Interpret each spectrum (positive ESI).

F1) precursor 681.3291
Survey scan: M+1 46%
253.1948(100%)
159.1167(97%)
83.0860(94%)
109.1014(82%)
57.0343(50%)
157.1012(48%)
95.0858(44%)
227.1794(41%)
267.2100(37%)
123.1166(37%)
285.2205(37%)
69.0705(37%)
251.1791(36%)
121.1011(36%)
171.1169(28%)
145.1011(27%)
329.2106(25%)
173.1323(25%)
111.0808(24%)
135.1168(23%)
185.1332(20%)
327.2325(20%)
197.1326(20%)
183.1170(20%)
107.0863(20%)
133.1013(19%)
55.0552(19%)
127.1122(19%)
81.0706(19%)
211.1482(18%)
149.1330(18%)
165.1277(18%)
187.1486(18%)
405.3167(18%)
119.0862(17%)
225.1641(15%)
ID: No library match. No formula scored well. By mass alone: 173.1323 C13H17+, 171.1169 C13H15+, 165.1277 C11H17O+, 159.1167 C12H15+, 157.1012 C12H13+, 149.1330 C11H17+, 145.1011 C11H13+, 135.1168 C10H15+, 133.1013 C10H13+, 127.1122 C8H15O+, 123.1166 C9H15+, 121.1011 C9H13+, 119.0862 C9H11+, 111.0808 C7H11O+, 109.1014 C8H13+, 107.0863 C8H11+, 95.0858 C7H11+, 83.0860 C6H11+, 69.0705 C5H9+. RT 11.0 min. Collision energy 30.

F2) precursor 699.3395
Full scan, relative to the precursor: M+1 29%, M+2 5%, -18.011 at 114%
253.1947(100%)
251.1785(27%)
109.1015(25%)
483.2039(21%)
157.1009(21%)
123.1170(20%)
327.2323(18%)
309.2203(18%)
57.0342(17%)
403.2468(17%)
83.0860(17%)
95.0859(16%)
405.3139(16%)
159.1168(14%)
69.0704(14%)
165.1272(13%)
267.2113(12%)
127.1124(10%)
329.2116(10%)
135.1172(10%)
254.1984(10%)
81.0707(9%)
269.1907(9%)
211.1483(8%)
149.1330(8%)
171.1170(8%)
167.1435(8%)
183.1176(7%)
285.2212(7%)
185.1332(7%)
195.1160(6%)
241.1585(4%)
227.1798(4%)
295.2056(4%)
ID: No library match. No formula scored well. By mass alone: 171.1170 C13H15+, 167.1435 C11H19O+, 159.1168 C12H15+, 149.1330 C11H17+, 135.1172 C10H15+, 127.1124 C8H15O+, 123.1170 C9H15+, 109.1015 C8H13+, 95.0859 C7H11+, 83.0860 C6H11+, 69.0704 C5H9+. RT 11.0 min. Collision energy 30.

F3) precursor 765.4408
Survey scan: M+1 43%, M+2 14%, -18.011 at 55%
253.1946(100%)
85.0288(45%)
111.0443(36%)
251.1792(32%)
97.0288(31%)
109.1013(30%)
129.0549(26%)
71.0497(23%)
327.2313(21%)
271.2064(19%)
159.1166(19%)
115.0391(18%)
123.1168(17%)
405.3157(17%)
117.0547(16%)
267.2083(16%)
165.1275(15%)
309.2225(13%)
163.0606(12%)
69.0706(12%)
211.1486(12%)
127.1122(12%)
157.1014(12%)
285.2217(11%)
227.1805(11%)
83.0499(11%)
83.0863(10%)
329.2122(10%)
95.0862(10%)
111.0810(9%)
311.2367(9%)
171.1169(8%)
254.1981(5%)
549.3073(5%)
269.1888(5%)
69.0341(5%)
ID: Best ion formula, uncertain: C41H65O13+. RT 11.0 min. Collision energy 30.
Assigned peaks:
  69.0341 C4H5O+
  69.0706 C5H9+
  71.0497 C4H7O+
  83.0499 C5H7O+
  83.0863 C6H11+
  85.0288 C4H5O2+
  95.0862 C7H11+
  97.0288 C5H5O2+
  109.1013 C8H13+
  111.0443 C6H7O2+
  111.0810 C7H11O+
  115.0391 C5H7O3+
  117.0547 C5H9O3+
  123.1168 C9H15+
  127.1122 C8H15O+
  129.0549 C6H9O3+
  157.1014 C12H13+
  159.1166 C12H15+
  163.0606 C6H11O5+
  165.1275 C11H17O+
  171.1169 C13H15+
  211.1486 C16H19+
  227.1805 C17H23+
  251.1792 C19H23+
  271.2064 C19H27O+
  285.2217 C20H29O+
  309.2225 C22H29O+
  311.2367 C22H31O+
  329.2122 C21H29O3+
  405.3157 C29H41O+
  549.3073 C30H45O9+

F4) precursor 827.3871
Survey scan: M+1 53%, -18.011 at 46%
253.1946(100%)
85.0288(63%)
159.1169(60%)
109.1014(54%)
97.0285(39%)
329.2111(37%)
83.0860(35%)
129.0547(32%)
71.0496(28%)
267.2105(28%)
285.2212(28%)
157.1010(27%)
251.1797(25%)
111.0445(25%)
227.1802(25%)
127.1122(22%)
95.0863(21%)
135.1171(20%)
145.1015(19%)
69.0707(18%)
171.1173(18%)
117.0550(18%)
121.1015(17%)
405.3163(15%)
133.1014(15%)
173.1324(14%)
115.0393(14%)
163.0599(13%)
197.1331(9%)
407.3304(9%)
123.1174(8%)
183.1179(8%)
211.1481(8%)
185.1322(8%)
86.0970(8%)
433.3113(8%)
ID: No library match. No formula scored well. By mass alone: 173.1324 C13H17+, 171.1173 C13H15+, 159.1169 C12H15+, 157.1010 C12H13+, 145.1015 C11H13+, 135.1171 C10H15+, 133.1014 C10H13+, 129.0547 C6H9O3+, 127.1122 C8H15O+, 123.1174 C9H15+, 121.1015 C9H13+, 117.0550 C5H9O3+, 115.0393 C5H7O3+, 111.0445 C6H7O2+, 109.1014 C8H13+, 97.0285 C5H5O2+, 95.0863 C7H11+, 86.0970 C5H12N+, 85.0288 C4H5O2+, 83.0860 C6H11+, 71.0496 C4H7O+. RT 11.0 min. Collision energy 30.

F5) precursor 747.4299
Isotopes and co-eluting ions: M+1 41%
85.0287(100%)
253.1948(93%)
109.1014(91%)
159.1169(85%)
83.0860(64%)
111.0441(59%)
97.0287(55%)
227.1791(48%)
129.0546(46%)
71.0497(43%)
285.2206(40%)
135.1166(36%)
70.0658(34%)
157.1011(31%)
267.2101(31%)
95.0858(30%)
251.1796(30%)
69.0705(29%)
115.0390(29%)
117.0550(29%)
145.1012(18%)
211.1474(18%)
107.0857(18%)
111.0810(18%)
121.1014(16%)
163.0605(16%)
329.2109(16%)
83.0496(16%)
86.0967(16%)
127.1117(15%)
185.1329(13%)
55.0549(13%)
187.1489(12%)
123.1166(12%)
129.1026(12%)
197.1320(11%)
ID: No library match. No formula scored well. By mass alone: 163.0605 C6H11O5+, 159.1169 C12H15+, 157.1011 C12H13+, 145.1012 C11H13+, 135.1166 C10H15+, 129.1026 C6H13N2O+, 129.0546 C6H9O3+, 127.1117 C8H15O+, 123.1166 C9H15+, 121.1014 C9H13+, 117.0550 C5H9O3+, 115.0390 C5H7O3+, 111.0810 C7H11O+, 111.0441 C6H7O2+, 109.1014 C8H13+, 107.0857 C8H11+, 97.0287 C5H5O2+, 95.0858 C7H11+, 86.0967 C5H12N+, 85.0287 C4H5O2+, 83.0860 C6H11+, 83.0496 C5H7O+, 71.0497 C4H7O+, 70.0658 C4H8N+, 69.0705 C5H9+. Commonly read as 163.0605 (hexose oxonium), 70.0658 (proline immonium), though other structures fit. RT 11.0 min. Collision energy 30.

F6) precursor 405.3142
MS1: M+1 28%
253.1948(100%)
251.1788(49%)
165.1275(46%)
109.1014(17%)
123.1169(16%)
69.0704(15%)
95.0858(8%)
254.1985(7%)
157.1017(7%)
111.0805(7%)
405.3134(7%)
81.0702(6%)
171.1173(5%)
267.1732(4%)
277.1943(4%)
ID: Best ion formula, uncertain: C29H41O+. RT 11.0 min. Collision energy 30.
Assigned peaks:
  69.0704 C5H9+
  81.0702 C6H9+
  95.0858 C7H11+
  109.1014 C8H13+
  111.0805 C7H11O+
  123.1169 C9H15+
  157.1017 C12H13+
  165.1275 C11H17O+
  171.1173 C13H15+
  253.1948 C19H25+
  405.3134 precursor

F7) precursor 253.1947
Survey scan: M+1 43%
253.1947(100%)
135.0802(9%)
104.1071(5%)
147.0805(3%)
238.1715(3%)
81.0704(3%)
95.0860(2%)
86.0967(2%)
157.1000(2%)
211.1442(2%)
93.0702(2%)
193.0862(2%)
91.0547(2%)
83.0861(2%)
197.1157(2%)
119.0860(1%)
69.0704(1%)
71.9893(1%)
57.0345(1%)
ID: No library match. No formula scored well. By mass alone: 119.0860 C9H11+, 104.1071 C5H14NO+, 95.0860 C7H11+, 93.0702 C7H9+, 91.0547 C7H7+, 83.0861 C6H11+, 81.0704 C6H9+, 69.0704 C5H9+. Commonly read as 104.1071 (choline), 91.0547 (benzyl or tropylium), though other structures fit. RT 11.0 min. Collision energy 30.

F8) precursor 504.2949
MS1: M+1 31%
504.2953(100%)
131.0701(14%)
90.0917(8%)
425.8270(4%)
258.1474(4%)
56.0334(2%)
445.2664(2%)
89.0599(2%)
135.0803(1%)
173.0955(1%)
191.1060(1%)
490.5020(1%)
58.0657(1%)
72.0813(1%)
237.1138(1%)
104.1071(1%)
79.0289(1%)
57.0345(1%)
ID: Best ion formula, uncertain: C28H42NO7+. RT 11.1 min. Collision energy 30.
Assigned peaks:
  58.0657 C3H8N+
  72.0813 C4H10N+
  90.0917 C4H12NO+
  104.1071 C5H14NO+
  131.0701 C6H11O3+
  135.0803 C9H11O+
  173.0955 C12H13O+
  504.2953 precursor

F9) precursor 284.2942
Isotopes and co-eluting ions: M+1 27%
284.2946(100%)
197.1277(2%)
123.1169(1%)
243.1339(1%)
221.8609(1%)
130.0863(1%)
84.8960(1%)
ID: Best ion formula, uncertain: C18H38NO+. RT 11.1 min. Collision energy 30.

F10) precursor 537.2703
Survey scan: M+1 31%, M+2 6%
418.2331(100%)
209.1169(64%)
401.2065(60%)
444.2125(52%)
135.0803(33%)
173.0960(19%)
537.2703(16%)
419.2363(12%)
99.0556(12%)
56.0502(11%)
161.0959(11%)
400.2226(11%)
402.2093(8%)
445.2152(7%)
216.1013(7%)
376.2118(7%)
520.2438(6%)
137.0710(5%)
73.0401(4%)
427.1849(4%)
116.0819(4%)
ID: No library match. Candidate ion formulas, none certain: C20H39FN8O6P+ (score 0.60, explains 93%). If right, neutral C20H38FN8O6P, [M+H]+. Assuming C20H39FN8O6P+: peaks explained: 520.2438 C20H36FN7O6P+, 427.1849 C17H28N6O5P+, 418.2331 C16H33N7O4P+, 400.2226 C16H31N7O3P+, 116.0819 C4H10N3O+, 99.0556 C4H7N2O+, 73.0401 C2H5N2O+, 56.0502 C3H6N+. RT 11.1 min. Collision energy 30.

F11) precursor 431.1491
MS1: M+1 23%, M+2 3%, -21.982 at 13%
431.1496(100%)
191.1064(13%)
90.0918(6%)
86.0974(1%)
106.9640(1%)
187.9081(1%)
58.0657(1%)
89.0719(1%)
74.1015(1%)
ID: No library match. Candidate ion formulas, none certain: C27H19N4O2+ (score 0.08, explains 56%). By mass alone: 90.0918 C4H12NO+, 58.0657 C3H8N+. RT 11.1 min. Collision energy 30.

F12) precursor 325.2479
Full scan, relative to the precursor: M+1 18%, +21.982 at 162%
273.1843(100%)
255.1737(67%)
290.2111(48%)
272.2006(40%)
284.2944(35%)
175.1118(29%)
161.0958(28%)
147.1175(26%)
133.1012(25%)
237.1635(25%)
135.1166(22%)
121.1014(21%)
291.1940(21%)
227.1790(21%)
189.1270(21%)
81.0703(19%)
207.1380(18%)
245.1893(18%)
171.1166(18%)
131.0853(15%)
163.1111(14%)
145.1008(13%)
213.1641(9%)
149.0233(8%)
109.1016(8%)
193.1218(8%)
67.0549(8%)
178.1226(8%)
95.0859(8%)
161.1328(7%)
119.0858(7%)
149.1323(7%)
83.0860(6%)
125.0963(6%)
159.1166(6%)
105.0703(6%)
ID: Best ion formula, uncertain: C18H33N2O3+. This spectrum alone may not be enough to confirm it. RT 11.1 min. Collision energy 30.
Assigned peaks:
  67.0549 C5H7+
  81.0703 C6H9+
  83.0860 C6H11+
  95.0859 C7H11+
  105.0703 C8H9+
  109.1016 C8H13+
  119.0858 C9H11+
  121.1014 C9H13+
  125.0963 C8H13O+
  131.0853 C10H11+
  133.1012 C10H13+
  135.1166 C10H15+
  145.1008 C11H13+
  147.1175 C11H15+
  149.0233 C8H5O3+
  149.1323 C11H17+
  159.1166 C12H15+
  161.0958 C11H13O+
  161.1328 C12H17+
  163.1111 C11H15O+
  171.1166 C13H15+
  175.1118 C12H15O+
  178.1226 C11H16NO+
  193.1218 C12H17O2+
  207.1380 C13H19O2+
  213.1641 C16H21+
  227.1790 C17H23+ loss of CH10N2O3
  272.2006 C18H26NO+ loss of 2 H2O + NH3
  290.2111 C18H28NO2+ loss of H2O + NH3

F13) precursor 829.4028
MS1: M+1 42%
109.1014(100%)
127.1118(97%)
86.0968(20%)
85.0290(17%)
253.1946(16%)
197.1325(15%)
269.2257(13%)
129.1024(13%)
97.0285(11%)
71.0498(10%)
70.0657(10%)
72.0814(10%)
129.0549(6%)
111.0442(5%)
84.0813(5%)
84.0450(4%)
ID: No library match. No formula scored well. By mass alone: 129.1024 C6H13N2O+, 129.0549 C6H9O3+, 127.1118 C8H15O+, 109.1014 C8H13+, 97.0285 C5H5O2+, 86.0968 C5H12N+, 85.0290 C4H5O2+, 72.0814 C4H10N+, 71.0498 C4H7O+, 70.0657 C4H8N+. Commonly read as 86.0968 (leucine or isoleucine immonium), though other structures fit. RT 11.2 min. Collision energy 30.

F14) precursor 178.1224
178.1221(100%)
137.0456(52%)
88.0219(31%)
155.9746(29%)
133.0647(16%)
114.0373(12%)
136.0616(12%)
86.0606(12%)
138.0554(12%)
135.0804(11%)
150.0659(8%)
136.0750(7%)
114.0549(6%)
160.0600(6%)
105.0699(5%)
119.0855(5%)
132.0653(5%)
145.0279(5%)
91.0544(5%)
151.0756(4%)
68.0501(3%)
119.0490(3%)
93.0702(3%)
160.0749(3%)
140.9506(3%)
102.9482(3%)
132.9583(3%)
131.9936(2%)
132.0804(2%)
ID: The ion is C11H16NO+. This scan alone may not settle the call. The spectrum may be mixed. RT 11.2 min. Collision energy 30.

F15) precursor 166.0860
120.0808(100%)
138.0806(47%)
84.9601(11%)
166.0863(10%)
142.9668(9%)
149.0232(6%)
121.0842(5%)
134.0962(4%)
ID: The ion is C9H12NO2+. The spectrum may be mixed. RT 11.2 min. Collision energy 30.
Ranked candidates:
  Cinnamic acid, O=C(O)C=Cc1ccccc1 as [M+NH4]+, p=0.29
  Phenylalanine, NC(Cc1ccccc1)C(=O)O as [M+H]+, p=0.09
  not listed, p=0.62
Assigned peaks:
  120.0808 C8H10N+ loss of CH2O2
  166.0863 precursor

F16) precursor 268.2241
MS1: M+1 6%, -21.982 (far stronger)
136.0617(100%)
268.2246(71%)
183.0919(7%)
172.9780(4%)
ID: The ion is C14H31NNaO2+. This ion alone may not settle the call. Some main peaks are unassigned, so the spectrum may be mixed. RT 11.2 min. Collision energy 30.

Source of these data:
Sample origin: Mus musculus
Instrument: Thermo Q Exactive Orbitrap
Strain: C57BL/6
Material: kidney
Treatment: unilateral ischemia-reperfusion (UIR)
Time: day 21 after surgery
Method: positive mode
Sample: surgery: UIR
Dataset: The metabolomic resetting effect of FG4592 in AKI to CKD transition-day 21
